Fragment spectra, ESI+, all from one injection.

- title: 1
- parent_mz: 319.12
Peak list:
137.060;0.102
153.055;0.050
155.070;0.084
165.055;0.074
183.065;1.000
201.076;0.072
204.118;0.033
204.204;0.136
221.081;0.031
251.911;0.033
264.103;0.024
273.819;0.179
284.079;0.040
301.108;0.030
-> Fragments with one fitting formula: 155.070 C8H11O3+, 153.055 C8H9O3+, 137.060 C8H9O2+. Formula: undetermined. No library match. Retention time: 564 s.

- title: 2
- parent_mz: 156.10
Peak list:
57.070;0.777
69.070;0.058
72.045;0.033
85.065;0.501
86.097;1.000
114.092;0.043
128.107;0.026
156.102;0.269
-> Fragments with one fitting formula: 86.097 C5H12N+, 57.070 C4H9+. Possible markers: 86.097 (leucine or isoleucine immonium). Formula: undetermined. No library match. Retention time: 666 s.

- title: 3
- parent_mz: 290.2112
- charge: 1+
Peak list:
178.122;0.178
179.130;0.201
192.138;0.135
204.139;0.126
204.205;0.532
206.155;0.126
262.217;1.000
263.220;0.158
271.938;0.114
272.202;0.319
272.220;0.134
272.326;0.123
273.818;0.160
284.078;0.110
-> Formula: undetermined. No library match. Retention time: 706 s.

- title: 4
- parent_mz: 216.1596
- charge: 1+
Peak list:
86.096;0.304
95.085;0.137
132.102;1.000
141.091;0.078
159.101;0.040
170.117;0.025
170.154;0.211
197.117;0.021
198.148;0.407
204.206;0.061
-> Fragments with one fitting formula: 170.154 C10H20NO+, 141.091 C8H13O2+, 132.102 C6H14NO2+, 95.085 C7H11+, 86.096 C5H12N+. Possible markers: 86.096 (leucine or isoleucine immonium). Formula: undetermined. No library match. Retention time: 710 s.

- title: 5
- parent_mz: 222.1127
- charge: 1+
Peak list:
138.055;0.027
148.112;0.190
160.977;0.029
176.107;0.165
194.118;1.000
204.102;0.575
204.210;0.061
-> Fragments with one fitting formula: 148.112 C10H14N+. Formula: undetermined. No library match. Retention time: 852 s.

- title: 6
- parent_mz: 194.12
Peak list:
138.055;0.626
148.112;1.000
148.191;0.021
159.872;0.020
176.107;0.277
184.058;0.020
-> Formula: undetermined. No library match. Retention time: 856 s.

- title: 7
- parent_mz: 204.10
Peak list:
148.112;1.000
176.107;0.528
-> Fragments with one fitting formula: 148.112 C10H14N+. Formula: undetermined. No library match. Retention time: 861 s.

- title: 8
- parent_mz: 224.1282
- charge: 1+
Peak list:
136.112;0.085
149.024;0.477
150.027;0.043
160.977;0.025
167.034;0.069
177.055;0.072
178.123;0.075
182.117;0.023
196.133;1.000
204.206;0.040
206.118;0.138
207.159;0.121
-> Fragments with one fitting formula: 136.112 C9H14N+. Formula: undetermined. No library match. Retention time: 870 s.

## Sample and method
Species named by the depositors: Bacteria
MS platform: LTQ Orbitrap
Strain: isolate KP133
Medium: ISP-2 broth with sea salt
Material: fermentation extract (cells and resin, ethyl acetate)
Method: LTQ Orbitrap positive mode
Project: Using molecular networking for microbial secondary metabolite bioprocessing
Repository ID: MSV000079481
